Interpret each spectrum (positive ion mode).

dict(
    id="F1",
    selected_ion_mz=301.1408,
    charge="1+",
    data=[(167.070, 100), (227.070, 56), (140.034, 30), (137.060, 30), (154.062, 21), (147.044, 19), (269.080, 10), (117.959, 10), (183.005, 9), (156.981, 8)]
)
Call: Ion formula probably C16H22NaO4+. (p = 0.68). Elutes at 1.8 min.
Assigned peaks: 167.070 C9H11O3+ | 154.062 C8H10O3+• | 147.044 C9H7O2+ | 137.060 C8H9O2+

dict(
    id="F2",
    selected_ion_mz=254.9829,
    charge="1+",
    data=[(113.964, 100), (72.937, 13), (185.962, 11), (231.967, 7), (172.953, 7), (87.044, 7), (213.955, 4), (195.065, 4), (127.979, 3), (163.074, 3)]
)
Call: Likely inorganic or metal-containing ion. (p = 0.80). Elutes at 1.9 min.

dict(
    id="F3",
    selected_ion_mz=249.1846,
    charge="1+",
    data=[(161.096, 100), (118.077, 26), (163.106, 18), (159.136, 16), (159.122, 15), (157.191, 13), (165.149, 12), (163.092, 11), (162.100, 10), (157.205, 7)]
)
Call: Ion formula probably C16H25O2+. Possibly formed in the source. (p = 0.86). Elutes at 2.1 min.
Assigned peaks: 161.096 C11H13O+ loss of C5H12O | 118.077 C9H10+•

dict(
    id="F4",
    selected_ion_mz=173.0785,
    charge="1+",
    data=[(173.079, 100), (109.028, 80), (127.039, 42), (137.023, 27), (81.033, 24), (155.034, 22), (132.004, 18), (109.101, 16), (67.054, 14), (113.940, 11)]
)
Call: Ion formula probably C6H14NaO4+. The call may need more than this one scan. Much of the strong signal is not assigned to this ion. Elutes at 1.8 min.

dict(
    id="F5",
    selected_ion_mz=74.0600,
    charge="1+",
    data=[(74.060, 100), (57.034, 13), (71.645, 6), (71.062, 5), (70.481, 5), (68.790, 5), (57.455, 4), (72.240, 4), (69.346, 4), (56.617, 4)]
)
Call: Ion formula C3H8NO+; adduct and structure open. Elutes at 1.8 min.

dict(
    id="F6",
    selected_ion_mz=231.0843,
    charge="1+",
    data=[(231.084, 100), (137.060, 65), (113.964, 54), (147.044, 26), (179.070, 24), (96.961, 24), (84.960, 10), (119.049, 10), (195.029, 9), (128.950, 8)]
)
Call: Ion formula probably C8H16NaO6+. Another ion of the same compound would help confirm this. Elutes at 2.0 min.

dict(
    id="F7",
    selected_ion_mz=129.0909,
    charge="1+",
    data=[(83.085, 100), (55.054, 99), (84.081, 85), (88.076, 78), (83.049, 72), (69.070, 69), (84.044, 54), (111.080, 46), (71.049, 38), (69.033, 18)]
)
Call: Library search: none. Formula: undetermined. Losses from the precursor: H2O to 111.080, CH2O2 to 83.085, C2H6O to 83.049, C2H4O2 to 69.070. Small ions: 88.076 C4H10NO+, 84.081 C5H10N+, 84.044 C4H6NO+, 83.085 C6H11+, 71.049 C4H7O+, 69.070 C5H9+, 55.054 C4H7+. Elutes at 2.0 min.

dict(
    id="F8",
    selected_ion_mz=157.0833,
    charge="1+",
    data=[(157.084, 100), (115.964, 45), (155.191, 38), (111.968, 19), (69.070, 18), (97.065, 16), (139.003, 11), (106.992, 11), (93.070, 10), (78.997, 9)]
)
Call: Ion formula probably C6H14NaO3+. This scan alone may not settle the call. Elutes at 1.8 min.

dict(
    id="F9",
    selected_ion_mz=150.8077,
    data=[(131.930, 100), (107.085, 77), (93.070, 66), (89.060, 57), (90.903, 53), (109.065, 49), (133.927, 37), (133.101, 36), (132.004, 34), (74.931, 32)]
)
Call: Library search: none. Formula: undetermined. Elutes at 2.0 min.

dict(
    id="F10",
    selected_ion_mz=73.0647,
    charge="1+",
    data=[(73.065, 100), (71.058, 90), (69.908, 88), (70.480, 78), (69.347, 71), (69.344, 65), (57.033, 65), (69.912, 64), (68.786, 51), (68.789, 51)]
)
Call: Ion formula C4H9O+; adduct and structure open. Possibly formed in the source. Elutes at 2.0 min.

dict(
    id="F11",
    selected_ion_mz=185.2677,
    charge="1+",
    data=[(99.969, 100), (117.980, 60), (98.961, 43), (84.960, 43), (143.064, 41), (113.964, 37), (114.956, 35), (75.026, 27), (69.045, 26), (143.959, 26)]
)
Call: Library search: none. Formula: undetermined. Elutes at 1.8 min.

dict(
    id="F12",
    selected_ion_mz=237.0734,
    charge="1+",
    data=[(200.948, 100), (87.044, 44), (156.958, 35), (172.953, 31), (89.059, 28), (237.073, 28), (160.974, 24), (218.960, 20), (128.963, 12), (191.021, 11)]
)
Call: Ion formula probably C10H14NaO5+. Another ion of the same compound would help confirm this. Much of the strong signal is not assigned to this ion. Elutes at 1.9 min.

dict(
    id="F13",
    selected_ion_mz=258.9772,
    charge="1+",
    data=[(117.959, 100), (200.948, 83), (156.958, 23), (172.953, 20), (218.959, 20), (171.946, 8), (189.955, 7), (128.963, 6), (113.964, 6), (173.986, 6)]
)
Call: Likely inorganic or metal-containing ion. (p = 0.80). Elutes at 1.9 min.

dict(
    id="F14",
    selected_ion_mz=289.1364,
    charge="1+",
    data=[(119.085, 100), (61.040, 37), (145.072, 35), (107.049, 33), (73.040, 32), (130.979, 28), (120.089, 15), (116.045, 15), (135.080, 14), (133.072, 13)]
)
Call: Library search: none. Formula: undetermined. Small ions: 119.085 C9H11+, 73.040 C2H5N2O+. Elutes at 1.9 min.

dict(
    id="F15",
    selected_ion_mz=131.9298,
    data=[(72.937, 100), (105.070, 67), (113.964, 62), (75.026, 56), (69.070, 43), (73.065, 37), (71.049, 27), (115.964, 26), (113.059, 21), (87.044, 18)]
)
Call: Likely inorganic or metal-containing ion. This scan alone may not settle the call. (p = 0.78). Elutes at 2.0 min.

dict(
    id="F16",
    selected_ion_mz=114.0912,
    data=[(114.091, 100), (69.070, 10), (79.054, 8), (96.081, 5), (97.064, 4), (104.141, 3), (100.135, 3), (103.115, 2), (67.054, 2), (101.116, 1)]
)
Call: C6H12NO+; most likely C6H11NO as [M+H]+. No structure assigned. (p = 0.83). Elutes at 2.0 min.
Assigned peaks: 114.091 C6H12NO+ precursor | 97.064 C6H9O+ loss of NH3 | 96.081 C6H10N+ loss of H2O | 79.054 C6H7+ loss of H2O + NH3 | 69.070 C5H9+ loss of CH3NO | 67.054 C5H7+ loss of CH5NO
Candidates for C6H11NO [M+H]+, with the chance of each: Caprolactam, OC1=NCCCCC1 (0.33) | none of these (0.67)

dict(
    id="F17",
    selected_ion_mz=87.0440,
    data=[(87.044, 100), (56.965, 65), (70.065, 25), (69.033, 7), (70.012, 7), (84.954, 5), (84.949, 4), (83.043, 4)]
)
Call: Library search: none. Formula: undetermined. Losses from the precursor: H2O to 69.033. Elutes at 1.8 min.

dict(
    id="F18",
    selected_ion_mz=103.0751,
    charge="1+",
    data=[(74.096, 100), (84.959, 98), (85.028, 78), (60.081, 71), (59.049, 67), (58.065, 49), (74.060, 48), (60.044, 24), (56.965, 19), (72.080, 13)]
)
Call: Ion formula probably C5H11O2+. Elutes at 2.1 min.

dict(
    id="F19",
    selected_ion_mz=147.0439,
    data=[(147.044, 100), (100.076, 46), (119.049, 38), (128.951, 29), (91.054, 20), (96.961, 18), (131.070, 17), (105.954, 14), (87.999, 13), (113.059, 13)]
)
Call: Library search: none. Formula: undetermined. Losses from the precursor: CO to 119.049. Small ions: 91.054 C7H7+. Elutes at 1.9 min.

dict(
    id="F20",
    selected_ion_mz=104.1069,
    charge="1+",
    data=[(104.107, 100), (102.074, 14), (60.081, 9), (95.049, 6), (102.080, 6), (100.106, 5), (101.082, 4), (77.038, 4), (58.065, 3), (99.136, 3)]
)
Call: Ion formula probably C5H14NO+. Elutes at 2.0 min.

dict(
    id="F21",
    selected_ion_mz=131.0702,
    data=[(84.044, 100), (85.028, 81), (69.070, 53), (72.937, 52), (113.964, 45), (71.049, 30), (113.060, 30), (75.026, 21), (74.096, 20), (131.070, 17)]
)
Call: Ion formula C6H11O3+; adduct and structure open. Elutes at 1.8 min.

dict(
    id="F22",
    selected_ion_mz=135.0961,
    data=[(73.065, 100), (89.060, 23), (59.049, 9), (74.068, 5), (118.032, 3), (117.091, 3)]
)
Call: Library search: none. Formula: undetermined. Elutes at 2.1 min.

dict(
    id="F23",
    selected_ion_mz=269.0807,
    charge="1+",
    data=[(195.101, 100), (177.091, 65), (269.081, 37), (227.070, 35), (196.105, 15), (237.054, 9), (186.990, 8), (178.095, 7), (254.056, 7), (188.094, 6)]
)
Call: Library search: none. Formula: undetermined. Losses from the precursor: C2H2O to 227.070. Elutes at 1.8 min.

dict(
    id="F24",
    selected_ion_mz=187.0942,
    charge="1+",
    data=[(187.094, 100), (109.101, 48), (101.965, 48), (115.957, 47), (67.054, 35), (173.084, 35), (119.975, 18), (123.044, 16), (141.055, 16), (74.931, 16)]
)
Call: Ion formula C7H16NaO4+; adduct and structure open. Another ion of the same compound would help confirm this. Much of the strong signal is not assigned to this ion. Elutes at 2.1 min.

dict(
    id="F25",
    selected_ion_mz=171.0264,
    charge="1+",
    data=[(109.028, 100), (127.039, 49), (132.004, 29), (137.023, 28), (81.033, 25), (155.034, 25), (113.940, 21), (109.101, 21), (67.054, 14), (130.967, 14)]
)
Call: Ion formula probably C5H8NaO5+. Another ion of the same compound would help confirm this. Much of the strong signal is not assigned to this ion. Elutes at 1.8 min.

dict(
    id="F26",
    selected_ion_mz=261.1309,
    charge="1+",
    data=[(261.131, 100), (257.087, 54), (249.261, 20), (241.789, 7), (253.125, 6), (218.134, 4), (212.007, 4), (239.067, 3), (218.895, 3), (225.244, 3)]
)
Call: Ion formula C10H22NaO6+; adduct and structure open. Another ion of the same compound would help confirm this. Elutes at 2.0 min.

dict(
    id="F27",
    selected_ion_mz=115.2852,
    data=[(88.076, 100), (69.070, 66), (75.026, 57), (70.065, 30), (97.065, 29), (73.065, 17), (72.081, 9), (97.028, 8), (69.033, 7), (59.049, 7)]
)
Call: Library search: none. Formula: undetermined. Elutes at 2.0 min.

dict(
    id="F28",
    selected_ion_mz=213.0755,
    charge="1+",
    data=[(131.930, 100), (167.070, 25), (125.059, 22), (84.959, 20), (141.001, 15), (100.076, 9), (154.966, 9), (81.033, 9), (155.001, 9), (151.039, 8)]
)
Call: C10H13O5+; most likely C10H12O5 as [M+H]+. No structure assigned. Much of the strong signal is not assigned to this ion. Elutes at 2.0 min.

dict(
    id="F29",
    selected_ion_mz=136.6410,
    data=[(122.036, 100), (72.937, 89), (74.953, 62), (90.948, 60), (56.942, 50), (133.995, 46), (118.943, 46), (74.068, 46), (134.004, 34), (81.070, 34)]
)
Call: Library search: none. Formula: undetermined. Elutes at 1.8 min.

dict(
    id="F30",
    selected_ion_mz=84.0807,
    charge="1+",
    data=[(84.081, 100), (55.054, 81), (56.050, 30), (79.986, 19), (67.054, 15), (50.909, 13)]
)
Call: C5H10N+; most likely C5H9N as [M+H]+. No structure assigned. (p = 0.83). Elutes at 2.0 min.
Assigned peaks: 84.081 C5H10N+ precursor | 67.054 C5H7+ loss of NH3 | 56.050 C3H6N+ loss of C2H4 | 55.054 C4H7+ loss of CH3N
Candidates for C5H9N [M+H]+, with the chance of each: 1,2,3,6-Tetrahydropyridine, C1=CCNCC1 (0.38) | 1-Piperideine, C1=NCCCC1 (0.14) | 2-methyl-5-azabicyclo[2.1.0]pentane, CC1CC2NC12 (0.13) | none of these (0.35)

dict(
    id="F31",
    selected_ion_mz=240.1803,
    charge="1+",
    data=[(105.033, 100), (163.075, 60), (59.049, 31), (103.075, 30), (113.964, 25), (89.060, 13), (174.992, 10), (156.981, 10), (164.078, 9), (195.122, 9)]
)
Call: Ion formula C10H26NO5+; adduct and structure open. Elutes at 1.9 min.

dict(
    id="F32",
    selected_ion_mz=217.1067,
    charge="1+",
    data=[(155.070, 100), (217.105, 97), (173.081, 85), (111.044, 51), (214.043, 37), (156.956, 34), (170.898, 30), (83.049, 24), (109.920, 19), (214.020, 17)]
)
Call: Ion formula probably C10H17O5+. (p = 0.69). Elutes at 2.0 min.
Assigned peaks: 217.105 C10H17O5+ precursor | 173.081 C8H13O4+ loss of C2H4O | 155.070 C8H11O3+ loss of C2H6O2 | 111.044 C6H7O2+ | 83.049 C5H7O+

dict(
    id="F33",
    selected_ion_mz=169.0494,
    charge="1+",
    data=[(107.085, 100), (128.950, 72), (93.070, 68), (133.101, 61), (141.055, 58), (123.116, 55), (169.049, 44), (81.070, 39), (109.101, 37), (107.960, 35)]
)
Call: C8H9O4+; most likely C8H8O4 as [M+H]+. No structure assigned. Much of the strong signal is not assigned to this ion. Elutes at 1.9 min.

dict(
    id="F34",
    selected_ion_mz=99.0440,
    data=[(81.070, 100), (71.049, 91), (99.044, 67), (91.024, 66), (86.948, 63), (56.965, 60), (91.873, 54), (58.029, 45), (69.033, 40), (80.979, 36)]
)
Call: Ion formula probably C5H7O2+. Possibly formed in the source. Elutes at 2.0 min.

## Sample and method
The study covers: Aspergillaceae sp., Meruliaceae sp.
Instrument: Q Exactive Plus
Extract: 50/50 methanol/water
Material: unwetted wood shavings
Dataset: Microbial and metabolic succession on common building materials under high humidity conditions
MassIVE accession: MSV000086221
